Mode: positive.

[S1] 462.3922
133.101   34 C10H13+; 147.116   33 C11H15+; 159.114   26; 161.134   46; 170.154   66 C10H20NO+; 189.160   29; 201.163   39 C15H21+; 339.267   34; 426.372   100 C29H48NO+ loss of 2 H2O; 427.375   35
Best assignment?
Ion formula probably C29H52NO3+. Another ion of the same compound would help confirm this. Confidence 0.61. Observed at 6.2 min.

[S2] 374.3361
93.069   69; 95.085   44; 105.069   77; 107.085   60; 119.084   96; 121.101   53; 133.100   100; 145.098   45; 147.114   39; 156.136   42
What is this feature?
Small ions: 121.101 C9H13+, 107.085 C8H11+, 105.069 C8H9+, 95.085 C7H11+, 93.069 C7H9+. Observed at 8.5 min.

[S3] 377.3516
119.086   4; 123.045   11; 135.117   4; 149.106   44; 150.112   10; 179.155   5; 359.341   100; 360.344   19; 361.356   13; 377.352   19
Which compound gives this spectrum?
Losses from the precursor: H2O to 359.341. Tentative formulas, best first: C24H45N2O+ 0.96. If right, neutral C24H44N2O, [M+H]+. If C24H45N2O+: fragment formulas: 359.341 C24H43N2+, 149.106 C9H13N2+. Observed at 7.0 min.

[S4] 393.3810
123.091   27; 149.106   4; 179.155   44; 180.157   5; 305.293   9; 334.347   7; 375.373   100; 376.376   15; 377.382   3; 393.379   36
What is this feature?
Tentative formulas, best first: C25H49N2O+ 0.80. If right, neutral C25H48N2O, [M+H]+. If C25H49N2O+: fragment formulas: 375.373 C25H47N2+, 334.347 C23H44N+, 179.155 C11H19N2+, 123.091 C7H11N2+. Observed at 7.4 min.

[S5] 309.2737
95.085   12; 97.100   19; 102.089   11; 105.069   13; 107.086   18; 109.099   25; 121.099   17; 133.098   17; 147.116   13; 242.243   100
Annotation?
Small ions: 107.086 C8H11+, 105.069 C8H9+, 95.085 C7H11+. Observed at 8.5 min.

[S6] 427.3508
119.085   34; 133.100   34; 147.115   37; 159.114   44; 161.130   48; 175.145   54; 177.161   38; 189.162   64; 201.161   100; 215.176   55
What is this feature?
Small ions: 119.085 C9H11+. Observed at 8.2 min.

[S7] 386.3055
102.057   1; 105.037   12 C4H9OS+; 122.061   1; 135.119   2; 265.253   1; 322.308   100 C21H40NO+ loss of CH4OS; 323.311   15; 324.319   2; 383.337   1; 384.351   2
What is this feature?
Ion C22H44NO2S+, likely [M+H]+ of C22H43NO2S; structure open. Confidence 0.82. Observed at 7.4 min.
Chance of each structure for C22H43NO2S [M+H]+: CCCCCCCCC=CCCCCCCCC(=O)NCCCS(C)=O (in silico) (19%); something else (81%)

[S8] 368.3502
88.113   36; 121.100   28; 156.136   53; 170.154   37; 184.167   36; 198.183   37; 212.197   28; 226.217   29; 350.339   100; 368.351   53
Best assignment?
Composition C23H46NO2+; not identified further. A better scan would help confirm this. Observed at 7.3 min.

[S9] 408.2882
164.103   7; 192.136   17 C10H19NNaO+; 201.162   9; 218.151   8 C12H21NNaO+ loss of C10H22OS; 260.193   5; 317.268   6; 344.291   28 C21H39NNaO+ loss of CH4OS; 345.295   9; 393.266   18; 408.289   100 C22H43NNaO2S+ precursor
Annotation?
Ion C22H43NNaO2S+, likely [M+Na]+ of C22H43NO2S; structure open. Another ion of the same compound would help confirm this. Confidence 0.74. Observed at 7.4 min.

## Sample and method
Organism or sample type: Mus musculus
Mass spectrometer: impact
Material: caecum tissue
Method: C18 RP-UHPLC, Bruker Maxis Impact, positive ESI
Health: healthy
Extract: methanol-water (1:1)
Study: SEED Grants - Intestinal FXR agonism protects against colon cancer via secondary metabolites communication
